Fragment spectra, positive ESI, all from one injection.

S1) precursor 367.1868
105.046 / 2 "C6H5N2+"
121.026 / 2 "C2H5N2O4+"
129.849 / 2
132.081 / 3 "C9H10N+"
135.062 / 1
151.040 / 1 "C8H7O3+"
160.076 / 19 "C10H10NO+"
177.059 / 2
205.133 / 3 "C12H17N2O+"
206.102 / 2 "C8H16NO5+"
229.033 / 1
237.998 / 1
252.952 / 1
278.948 / 2
279.137 / 2
312.049 / 2
316.882 / 2
322.136 / 7
324.864 / 2
324.923 / 2
332.091 / 1
334.971 / 1
335.036 / 1
348.065 / 1
350.070 / 2
365.111 / 2
365.138 / 3
367.187 / 100 "C18H27N2O6+ precursor"
Assignment: C18H27N2O6+; most likely C18H26N2O6 as [M+H]+. No structure assigned. A better scan would help confirm this. Confidence 0.93. Retention 42 s.
Candidates for C18H26N2O6 [M+H]+, with the chance of each: CN(C)CCc1c[nH]c2ccc(OC3OC(CO)C(O)C(O)C3O)cc12: 0.48; CN(C)CCc1c[nH]c2cc(OC3OC(CO)C(O)C(O)C3O)ccc12: 0.17; other: 0.35

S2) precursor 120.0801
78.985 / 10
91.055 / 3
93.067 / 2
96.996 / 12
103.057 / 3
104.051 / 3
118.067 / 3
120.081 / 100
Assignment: Tentative composition C8H10N+. Retention 43 s.

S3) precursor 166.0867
84.959 / 5
120.080 / 100 "C8H10N+ phenylalanine immonium"
121.084 / 5
125.986 / 5
149.060 / 8 "C9H9O2+ (loss of NH3)"
166.086 / 94 "C9H12NO2+ precursor"
Assignment: [M+H]+ of C9H11NO2: Phenylalanine, NC(Cc1ccccc1)C(=O)O. Likely class: Carboxylic acids and derivatives. A better scan would help confirm this. Confidence 0.91. Retention 44 s.
Candidates for C9H11NO2 [M+H]+, with the chance of each: Phenylalanine, NC(Cc1ccccc1)C(=O)O: 0.91; other: 0.09

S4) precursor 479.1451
125.906 / 7
130.055 / 7
147.063 / 7
151.043 / 9
162.971 / 7
171.027 / 6 "C5H8NaO5+"
177.059 / 6
179.104 / 6
180.080 / 7
219.032 / 7
228.056 / 7
238.034 / 11
251.068 / 100 "C14H12NaO3+"
252.068 / 14
269.082 / 33 "C16H13O4+"
308.877 / 6
315.074 / 8
334.983 / 8
349.407 / 10
355.069 / 8
363.074 / 12
369.068 / 7
394.086 / 10
415.136 / 6
416.097 / 7
433.033 / 7
447.081 / 8
477.142 / 7
Assignment: The ion is C28H24NaO6+. A better scan would help confirm this. Confidence 0.97. Retention 55 s.

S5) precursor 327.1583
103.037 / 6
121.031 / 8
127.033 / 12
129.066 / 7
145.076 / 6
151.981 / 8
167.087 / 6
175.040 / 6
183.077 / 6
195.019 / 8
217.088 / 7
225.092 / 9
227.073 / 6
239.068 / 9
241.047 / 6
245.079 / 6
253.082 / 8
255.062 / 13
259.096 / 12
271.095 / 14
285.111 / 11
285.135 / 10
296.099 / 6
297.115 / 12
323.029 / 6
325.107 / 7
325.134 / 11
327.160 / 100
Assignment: C20H23O4+; most likely C20H22O4 as [M+H]+. No structure assigned. Retention 55 s.

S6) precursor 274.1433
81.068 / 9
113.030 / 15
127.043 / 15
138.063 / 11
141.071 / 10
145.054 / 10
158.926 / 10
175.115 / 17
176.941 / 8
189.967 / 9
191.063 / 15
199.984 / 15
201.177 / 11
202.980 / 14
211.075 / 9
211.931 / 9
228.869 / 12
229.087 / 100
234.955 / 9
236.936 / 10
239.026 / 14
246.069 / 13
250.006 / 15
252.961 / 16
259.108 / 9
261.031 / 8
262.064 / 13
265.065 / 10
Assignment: Tentative composition C16H20NO3+. A better scan would help confirm this. Some main peaks are unassigned, so the spectrum may be mixed. Retention 58 s.

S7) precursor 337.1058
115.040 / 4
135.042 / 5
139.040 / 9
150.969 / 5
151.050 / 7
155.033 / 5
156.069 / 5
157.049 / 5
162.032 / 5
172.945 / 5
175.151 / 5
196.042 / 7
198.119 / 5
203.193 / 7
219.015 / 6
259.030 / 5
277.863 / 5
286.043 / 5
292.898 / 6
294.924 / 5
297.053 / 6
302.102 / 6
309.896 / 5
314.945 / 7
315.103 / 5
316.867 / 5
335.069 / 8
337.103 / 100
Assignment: Tentative composition C18H18NaO5+. This ion alone may not settle the call. Retention 58 s.

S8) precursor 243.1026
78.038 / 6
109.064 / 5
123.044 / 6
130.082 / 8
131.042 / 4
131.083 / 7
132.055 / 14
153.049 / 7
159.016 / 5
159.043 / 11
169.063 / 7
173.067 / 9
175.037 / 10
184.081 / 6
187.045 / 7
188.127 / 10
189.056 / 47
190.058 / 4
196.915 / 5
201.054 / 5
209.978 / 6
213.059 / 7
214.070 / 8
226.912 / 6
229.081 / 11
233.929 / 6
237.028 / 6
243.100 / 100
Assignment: Tentative composition C15H15O3+. Retention 61 s.

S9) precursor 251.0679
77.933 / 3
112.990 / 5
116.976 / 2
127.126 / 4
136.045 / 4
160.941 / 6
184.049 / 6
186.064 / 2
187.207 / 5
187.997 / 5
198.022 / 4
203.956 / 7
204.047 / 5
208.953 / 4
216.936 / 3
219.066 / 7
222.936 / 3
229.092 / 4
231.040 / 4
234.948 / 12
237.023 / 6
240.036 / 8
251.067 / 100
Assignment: The ion is C14H12NaO3+. This ion alone may not settle the call. Retention 62 s.

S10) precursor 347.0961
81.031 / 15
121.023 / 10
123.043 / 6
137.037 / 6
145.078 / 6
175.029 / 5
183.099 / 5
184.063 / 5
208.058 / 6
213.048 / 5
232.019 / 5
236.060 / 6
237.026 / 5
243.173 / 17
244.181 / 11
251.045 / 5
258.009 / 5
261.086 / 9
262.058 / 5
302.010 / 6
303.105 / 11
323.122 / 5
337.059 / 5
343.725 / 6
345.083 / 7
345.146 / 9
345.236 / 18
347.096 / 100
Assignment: The ion is C12H20NaO10+. This ion alone may not settle the call. Retention 64 s.

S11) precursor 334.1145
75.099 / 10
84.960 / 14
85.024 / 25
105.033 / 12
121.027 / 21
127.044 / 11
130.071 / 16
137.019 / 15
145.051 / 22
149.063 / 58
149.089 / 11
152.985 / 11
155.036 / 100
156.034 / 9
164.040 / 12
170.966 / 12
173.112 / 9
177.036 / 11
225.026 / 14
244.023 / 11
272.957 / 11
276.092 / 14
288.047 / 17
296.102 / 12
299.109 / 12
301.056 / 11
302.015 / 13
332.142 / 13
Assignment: Tentative composition C13H20NO9+. A better scan would help confirm this. Some main peaks are unassigned, so the spectrum may be mixed. Retention 65 s.

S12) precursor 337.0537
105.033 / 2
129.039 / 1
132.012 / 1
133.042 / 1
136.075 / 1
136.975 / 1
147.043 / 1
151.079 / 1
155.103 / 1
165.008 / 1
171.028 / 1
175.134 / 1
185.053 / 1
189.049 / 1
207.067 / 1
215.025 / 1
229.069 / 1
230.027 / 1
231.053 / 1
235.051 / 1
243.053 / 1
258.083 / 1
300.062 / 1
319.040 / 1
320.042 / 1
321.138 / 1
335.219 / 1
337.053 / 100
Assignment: The ion is C13H14NaO9+. This ion alone may not settle the call. Retention 67 s.

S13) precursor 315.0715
101.022 / 5 "C4H5O3+"
105.010 / 4
105.033 / 100 "C7H5O+"
106.036 / 8
123.043 / 12 "C7H7O2+"
147.029 / 8 "C5H7O5+"
165.039 / 6 "C5H9O6+"
297.061 / 14 "C13H13O8+ (loss of H2O)"
315.069 / 13 "C13H15O9+ precursor"
Assignment: Tentatively 2-benzoyloxy-3,4,5-trihydroxyhexanedioic acid, O=C(OC(C(=O)O)C(O)C(O)C(O)C(=O)O)c1ccccc1 (C13H14O9, [M+H]+). Confidence 0.63. Retention 70 s.
Candidates for C13H14O9 [M+H]+, with the chance of each: 2-benzoyloxy-3,4,5-trihydroxyhexanedioic acid, O=C(OC(C(=O)O)C(O)C(O)C(O)C(=O)O)c1ccccc1: 0.63; other: 0.37

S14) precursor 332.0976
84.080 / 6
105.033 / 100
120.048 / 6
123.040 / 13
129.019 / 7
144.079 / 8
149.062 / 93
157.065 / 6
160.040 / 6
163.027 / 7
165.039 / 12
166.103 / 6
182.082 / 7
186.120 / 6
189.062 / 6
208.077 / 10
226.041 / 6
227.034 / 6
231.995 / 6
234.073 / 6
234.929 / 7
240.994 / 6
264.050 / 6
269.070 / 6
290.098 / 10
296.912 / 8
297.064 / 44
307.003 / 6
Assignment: The ion is C13H18NO9+. A better scan would help confirm this. Retention 71 s.

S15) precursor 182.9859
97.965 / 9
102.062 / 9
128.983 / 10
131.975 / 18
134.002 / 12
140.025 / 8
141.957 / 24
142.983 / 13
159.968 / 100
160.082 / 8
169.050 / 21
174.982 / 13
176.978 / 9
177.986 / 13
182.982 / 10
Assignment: Likely inorganic or metal-containing ion. A better scan would help confirm this. Confidence 0.76. Retention 72 s.

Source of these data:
Source: Citrus sinensis
Acquired on: maXis 4G
Preparation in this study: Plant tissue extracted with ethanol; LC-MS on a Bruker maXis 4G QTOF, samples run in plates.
Genotype: rootstock: Sour Orange
Material: Leaf
Hlb disease rating: 2
Health: Survivor
Strain: Parson Brown
Study: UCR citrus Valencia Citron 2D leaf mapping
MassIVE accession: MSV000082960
